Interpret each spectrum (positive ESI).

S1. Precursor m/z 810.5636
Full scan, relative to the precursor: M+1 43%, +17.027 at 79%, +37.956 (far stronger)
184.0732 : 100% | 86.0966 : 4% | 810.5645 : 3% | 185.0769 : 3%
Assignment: Tentative composition C45H81NO9P+. Eluted at 403 s. Collision energy 30.

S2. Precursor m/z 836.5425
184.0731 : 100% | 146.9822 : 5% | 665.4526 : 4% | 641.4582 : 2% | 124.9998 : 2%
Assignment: [M+H]+ of C46H78NO10P; a weak lead is CCCc1oc(CCCCCCCCC(=O)OCC(COP(=O)([O-])OCC[N+](C)(C)C)OC(=O)CCCC=CCC=CCC=CCC=CCCCCCO)c(C)c1C or something close to it. Likely class: Glycerophospholipids. Estimated probability 0.52. The spectrum may be mixed. Eluted at 403 s. Collision energy 30.

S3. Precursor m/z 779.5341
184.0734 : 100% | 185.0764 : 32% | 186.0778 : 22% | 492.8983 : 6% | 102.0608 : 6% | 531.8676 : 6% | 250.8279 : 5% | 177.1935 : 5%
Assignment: Tentative composition C43H76N2O8P+. This ion alone may not settle the call. Estimated probability 0.55. Eluted at 401 s. Collision energy 30.

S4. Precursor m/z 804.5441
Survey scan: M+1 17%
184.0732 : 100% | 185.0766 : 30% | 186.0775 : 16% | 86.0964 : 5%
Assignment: Composition C46H77NO8P+; not identified further. Likely class: Glycerophospholipids. What was isolated is the M+2 isotope of that ion. Estimated probability 0.92. Eluted at 401 s. Collision energy 30.

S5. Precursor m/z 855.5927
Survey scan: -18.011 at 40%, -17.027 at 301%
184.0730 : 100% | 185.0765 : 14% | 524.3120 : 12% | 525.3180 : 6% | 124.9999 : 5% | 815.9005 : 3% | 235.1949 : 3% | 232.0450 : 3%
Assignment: Tentatively the lipid PS 41:4 (C47H84NO10P, [M+H]+). What was isolated is the M+1 isotope of that ion. Estimated probability 0.67. Eluted at 402 s. Collision energy 30.

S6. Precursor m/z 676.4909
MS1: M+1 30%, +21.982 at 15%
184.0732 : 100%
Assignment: Likely formula C36H70NO8P ([M+H]+, ion C36H71NO8P+). Likely class: Glycerophospholipids. Estimated probability 0.91. Eluted at 403 s. Collision energy 30.

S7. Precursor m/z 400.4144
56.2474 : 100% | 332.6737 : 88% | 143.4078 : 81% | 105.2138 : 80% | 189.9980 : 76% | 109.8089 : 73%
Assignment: Tentative composition C25H54NO2+. This ion alone may not settle the call. Some main peaks are unassigned, so the spectrum may be mixed. Eluted at 401 s. Collision energy 30.

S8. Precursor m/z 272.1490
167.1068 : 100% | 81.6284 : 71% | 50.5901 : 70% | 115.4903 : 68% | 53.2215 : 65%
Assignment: Tentative composition C13H22NO5+. A better scan would help confirm this. Some main peaks are unassigned, so the spectrum may be mixed. Eluted at 400 s. Collision energy 30.

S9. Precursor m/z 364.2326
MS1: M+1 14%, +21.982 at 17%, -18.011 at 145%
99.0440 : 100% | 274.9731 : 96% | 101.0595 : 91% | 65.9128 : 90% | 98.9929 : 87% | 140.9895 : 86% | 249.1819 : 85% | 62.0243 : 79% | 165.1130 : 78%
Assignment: Tentative composition C17H34NO7+. This ion alone may not settle the call. Eluted at 404 s. Collision energy 30.

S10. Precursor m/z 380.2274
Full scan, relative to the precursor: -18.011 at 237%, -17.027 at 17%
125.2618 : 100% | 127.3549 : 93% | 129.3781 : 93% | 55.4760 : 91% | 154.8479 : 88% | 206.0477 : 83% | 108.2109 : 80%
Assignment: Tentative composition C17H34NO8+. This ion alone may not settle the call. Some main peaks are unassigned, so the spectrum may be mixed. Eluted at 404 s. Collision energy 30.

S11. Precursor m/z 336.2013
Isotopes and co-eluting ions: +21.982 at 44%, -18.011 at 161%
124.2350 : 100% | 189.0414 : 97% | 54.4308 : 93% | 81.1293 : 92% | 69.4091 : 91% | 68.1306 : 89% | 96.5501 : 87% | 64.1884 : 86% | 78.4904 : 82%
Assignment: Tentative composition C15H30NO7+. A better scan would help confirm this. Some main peaks are unassigned, so the spectrum may be mixed. Eluted at 400 s. Collision energy 30.

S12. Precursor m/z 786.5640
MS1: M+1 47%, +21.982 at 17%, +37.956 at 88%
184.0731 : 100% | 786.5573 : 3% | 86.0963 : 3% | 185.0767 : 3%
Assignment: Tentative composition C43H81NO9P+. Eluted at 401 s. Collision energy 30.

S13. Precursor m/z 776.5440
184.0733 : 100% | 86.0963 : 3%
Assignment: Tentatively the lipid PS 35:1 (C41H78NO10P, [M+H]+). Estimated probability 0.68. The spectrum may be mixed. Eluted at 400 s. Collision energy 30.

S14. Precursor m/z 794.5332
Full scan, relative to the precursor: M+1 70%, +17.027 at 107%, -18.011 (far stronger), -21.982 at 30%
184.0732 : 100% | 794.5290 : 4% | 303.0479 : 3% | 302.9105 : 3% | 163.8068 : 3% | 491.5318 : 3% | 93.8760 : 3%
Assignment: Likely formula C44H76NO9P ([M+H]+, ion C44H77NO9P+). Estimated probability 0.82. Eluted at 403 s. Collision energy 30.

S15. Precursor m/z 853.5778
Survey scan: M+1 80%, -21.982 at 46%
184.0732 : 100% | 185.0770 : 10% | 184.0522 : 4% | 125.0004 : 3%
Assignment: Composition C47H83NO10P+; not identified further. What was isolated is the M+1 isotope of that ion. Estimated probability 0.97. Eluted at 405 s. Collision energy 30.

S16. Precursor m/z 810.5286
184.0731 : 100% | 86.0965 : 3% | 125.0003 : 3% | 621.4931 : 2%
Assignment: Likely formula C44H76NO10P ([M+H]+, ion C44H77NO10P+). Likely class: Glycerophospholipids. Estimated probability 0.89. The spectrum may be mixed. Eluted at 402 s. Collision energy 30.
Possible structures (probability): 4% CCCCCCCCCCCCCCCC(=O)OCC(COP(=O)([O-])OCC[N+](C)(C)C)OC(=O)CCCC=CCC1C=CC(=O)C1=CC1OC1CCCCC as [M+H]+; 3% CCCCCC=CC=CC(=O)CCCCCCCC(=O)OC(COC(=O)CCCCCCCCc1oc(CCC)c(C)c1C)COP(=O)(O)OCC[N+](C)(C)C as [M+H]+; 3% CCC=CCC(O)C=CC=CCCCCCCCC(=O)OC(COC(=O)CCCCCCCCc1oc(CCC)c(C)c1C)COP(=O)(O)OCC[N+](C)(C)C as [M+H]+; 3% CCC=CCC(O)C=CC=CCCCCCCCC(=O)OCC(COP(=O)(O)OCC[N+](C)(C)C)OC(=O)CCCCCCCCc1oc(CCC)c(C)c1C as [M+H]+; 87% other

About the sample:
Source: Caenorhabditis elegans
Mass spectrometer: Thermo Orbitrap ID-X Tribrid
Genotype: wild type
Method: positive mode lipidomics, C18
Material: whole worms (day 1 adults)
Time: day 1 adult
Medium: NGM plates with OP50, 51 mM NaCl
Run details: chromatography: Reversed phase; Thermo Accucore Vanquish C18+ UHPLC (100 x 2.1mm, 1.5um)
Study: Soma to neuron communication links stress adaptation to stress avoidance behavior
